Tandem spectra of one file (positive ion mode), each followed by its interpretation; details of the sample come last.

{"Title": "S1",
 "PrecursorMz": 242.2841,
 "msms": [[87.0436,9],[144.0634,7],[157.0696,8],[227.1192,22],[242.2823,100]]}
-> Ion formula C16H36N+; adduct and structure open. tR 12.3 min.

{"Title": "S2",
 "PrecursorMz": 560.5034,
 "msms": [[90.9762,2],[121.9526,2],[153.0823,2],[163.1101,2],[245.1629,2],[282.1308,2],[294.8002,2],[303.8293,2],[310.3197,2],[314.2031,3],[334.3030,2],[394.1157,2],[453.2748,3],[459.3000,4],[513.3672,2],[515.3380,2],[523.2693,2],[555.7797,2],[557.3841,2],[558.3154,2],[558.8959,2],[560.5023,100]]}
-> Ion formula C34H67NNaO3+; adduct and structure open. Another ion of the same compound would help confirm this. tR 12.3 min.

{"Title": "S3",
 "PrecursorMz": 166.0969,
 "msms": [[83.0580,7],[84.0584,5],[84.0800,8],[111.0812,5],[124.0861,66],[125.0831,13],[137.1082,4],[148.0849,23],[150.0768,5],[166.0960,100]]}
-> Likely formula C8H11N3O ([M+H]+, ion C8H12N3O+). A better scan would help confirm this. Estimated probability 0.79. tR 12.4 min.
Peak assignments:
  m/z 84.0800 C5H10N+ (C3H2N2O lost)
  m/z 124.0861 C6H10N3+ (C2H2O lost)
  m/z 166.0960 C8H12N3O+ (precursor)
Chance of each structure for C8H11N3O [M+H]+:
  N-(2,5-dimethylpyrimidin-4-yl)acetamide, CC(=O)Nc1nc(C)ncc1C (in silico) 7%
  CC(=O)Nc1cnc(C)nc1C (in silico) 3%
  CC(=O)Nc1nc(C)cnc1C (in silico) 3%
  something else 87%

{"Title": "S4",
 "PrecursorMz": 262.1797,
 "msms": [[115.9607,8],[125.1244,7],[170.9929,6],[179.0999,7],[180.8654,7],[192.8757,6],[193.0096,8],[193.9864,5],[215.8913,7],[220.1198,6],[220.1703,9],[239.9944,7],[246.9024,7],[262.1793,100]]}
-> Ion formula probably C16H24NO2+. A better scan would help confirm this. tR 12.4 min.

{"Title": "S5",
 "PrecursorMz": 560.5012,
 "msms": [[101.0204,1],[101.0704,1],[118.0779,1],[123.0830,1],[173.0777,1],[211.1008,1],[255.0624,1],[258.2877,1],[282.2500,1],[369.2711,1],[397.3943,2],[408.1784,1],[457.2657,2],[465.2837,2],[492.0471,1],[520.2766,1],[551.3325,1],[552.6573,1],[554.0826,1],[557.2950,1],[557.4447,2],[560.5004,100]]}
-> Ion formula C34H67NNaO3+; adduct and structure open. Another ion of the same compound would help confirm this. tR 12.4 min.

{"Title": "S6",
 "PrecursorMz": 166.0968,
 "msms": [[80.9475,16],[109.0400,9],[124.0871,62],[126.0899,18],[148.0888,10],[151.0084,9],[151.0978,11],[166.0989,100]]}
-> Losses from the precursor: C2H2O to 124.0871. Candidate ion formulas, none certain: C8H12N3O+, score 0.78. The first would be C8H11N3O as [M+H]+. If C8H12N3O+: main product ions: 124.0871 C6H10N3+, 109.0400 C5H5N2O+. tR 12.4 min.

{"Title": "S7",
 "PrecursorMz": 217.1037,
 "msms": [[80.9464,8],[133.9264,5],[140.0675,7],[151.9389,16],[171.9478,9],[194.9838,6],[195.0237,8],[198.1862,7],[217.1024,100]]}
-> Likely inorganic or metal-containing ion. A better scan would help confirm this. Estimated probability 0.77. tR 12.4 min.

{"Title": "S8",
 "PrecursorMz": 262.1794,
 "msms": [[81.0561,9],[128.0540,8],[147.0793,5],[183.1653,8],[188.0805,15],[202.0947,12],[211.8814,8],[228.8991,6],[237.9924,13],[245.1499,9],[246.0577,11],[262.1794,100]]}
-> Ion formula probably C16H24NO2+. A better scan would help confirm this. tR 12.4 min.

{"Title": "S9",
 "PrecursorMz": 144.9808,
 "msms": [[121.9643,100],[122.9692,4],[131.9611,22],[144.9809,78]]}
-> Likely inorganic or metal-containing ion. Estimated probability 0.80. tR 12.4 min.

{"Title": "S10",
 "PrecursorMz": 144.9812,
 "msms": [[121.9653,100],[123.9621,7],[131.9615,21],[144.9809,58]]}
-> Likely inorganic or metal-containing ion. Estimated probability 0.80. tR 12.4 min.

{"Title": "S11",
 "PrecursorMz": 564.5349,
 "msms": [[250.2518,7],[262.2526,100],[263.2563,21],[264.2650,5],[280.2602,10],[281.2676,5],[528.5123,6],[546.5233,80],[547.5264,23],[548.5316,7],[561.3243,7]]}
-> Losses from the precursor: H2O to 546.5233. Candidate ion formulas, none certain: C36H70NO3+, score 0.96. The first would be C36H69NO3 as [M+H]+. If C36H70NO3+: fragments: 546.5233 C36H68NO2+, 528.5123 C36H66NO+, 262.2526 C18H32N+, 250.2518 C17H32N+. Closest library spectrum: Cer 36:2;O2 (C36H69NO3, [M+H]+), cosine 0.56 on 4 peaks; too weak to name it. tR 12.5 min.

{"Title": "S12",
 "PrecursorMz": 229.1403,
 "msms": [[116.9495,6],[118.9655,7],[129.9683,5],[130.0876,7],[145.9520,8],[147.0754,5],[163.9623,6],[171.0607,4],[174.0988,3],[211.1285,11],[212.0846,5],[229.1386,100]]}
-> Losses from the precursor: H2O to 211.1285. tR 12.5 min.

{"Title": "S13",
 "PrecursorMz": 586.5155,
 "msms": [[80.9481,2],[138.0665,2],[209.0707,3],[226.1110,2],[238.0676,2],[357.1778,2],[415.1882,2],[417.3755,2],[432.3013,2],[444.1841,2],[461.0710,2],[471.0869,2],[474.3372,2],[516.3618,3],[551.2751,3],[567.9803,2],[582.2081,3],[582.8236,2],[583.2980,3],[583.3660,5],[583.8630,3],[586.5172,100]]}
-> Ion formula C36H69NNaO3+; adduct and structure open. Another ion of the same compound would help confirm this. tR 12.5 min.

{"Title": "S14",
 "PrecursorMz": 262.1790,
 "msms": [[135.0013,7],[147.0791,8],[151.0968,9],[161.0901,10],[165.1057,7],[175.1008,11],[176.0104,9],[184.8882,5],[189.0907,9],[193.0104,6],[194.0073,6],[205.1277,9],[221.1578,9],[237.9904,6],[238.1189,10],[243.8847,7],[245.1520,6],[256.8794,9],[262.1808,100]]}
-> Ion formula probably C16H24NO2+. A better scan would help confirm this. tR 12.5 min.

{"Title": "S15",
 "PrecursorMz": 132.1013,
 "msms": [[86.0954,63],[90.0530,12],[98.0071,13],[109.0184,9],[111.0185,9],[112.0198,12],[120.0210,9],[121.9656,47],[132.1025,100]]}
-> Likely formula C6H13NO2 ([M+H]+, ion C6H14NO2+). tR 12.5 min.

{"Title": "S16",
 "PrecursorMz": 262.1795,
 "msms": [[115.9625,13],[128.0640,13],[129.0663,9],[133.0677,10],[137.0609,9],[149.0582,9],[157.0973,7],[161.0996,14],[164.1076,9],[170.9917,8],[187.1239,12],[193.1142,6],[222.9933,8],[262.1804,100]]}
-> Ion formula C16H24NO2+; adduct and structure open. A better scan would help confirm this. tR 12.5 min.

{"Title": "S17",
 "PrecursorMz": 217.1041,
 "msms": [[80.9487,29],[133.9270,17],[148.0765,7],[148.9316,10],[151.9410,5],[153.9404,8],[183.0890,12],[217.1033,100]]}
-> Likely inorganic or metal-containing ion. A better scan would help confirm this. Estimated probability 0.78. tR 12.5 min.

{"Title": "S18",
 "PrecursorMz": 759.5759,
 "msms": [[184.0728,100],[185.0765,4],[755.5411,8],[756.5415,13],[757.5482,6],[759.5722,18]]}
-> Probably PC 34:2, C42H80NO8P, as [M+H]+. What was isolated is the M+1 isotope of that ion. Estimated probability 0.84. tR 12.5 min.

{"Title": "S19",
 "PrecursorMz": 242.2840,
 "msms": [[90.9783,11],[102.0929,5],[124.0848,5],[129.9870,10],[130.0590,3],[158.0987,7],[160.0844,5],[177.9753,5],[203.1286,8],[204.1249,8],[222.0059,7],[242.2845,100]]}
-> Ion formula probably C16H36N+. tR 12.6 min.

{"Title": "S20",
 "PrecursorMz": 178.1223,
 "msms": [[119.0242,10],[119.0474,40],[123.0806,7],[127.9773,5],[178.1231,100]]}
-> Ion formula probably C11H16NO+. tR 12.6 min.

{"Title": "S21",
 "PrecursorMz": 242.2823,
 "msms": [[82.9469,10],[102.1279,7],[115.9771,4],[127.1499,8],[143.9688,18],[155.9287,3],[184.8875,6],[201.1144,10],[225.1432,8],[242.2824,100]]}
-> Ion formula probably C16H36N+. A better scan would help confirm this. tR 12.7 min.

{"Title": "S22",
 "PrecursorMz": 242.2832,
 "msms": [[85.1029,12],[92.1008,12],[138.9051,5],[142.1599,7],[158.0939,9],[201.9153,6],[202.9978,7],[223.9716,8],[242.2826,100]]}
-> Ion formula probably C16H36N+. tR 12.8 min.

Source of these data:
Species: Mus musculus
Mass spectrometer: maXis
Study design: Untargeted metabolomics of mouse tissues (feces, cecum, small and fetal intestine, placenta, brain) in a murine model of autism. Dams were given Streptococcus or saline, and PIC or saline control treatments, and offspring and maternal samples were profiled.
Project: CalTech murine model autism study
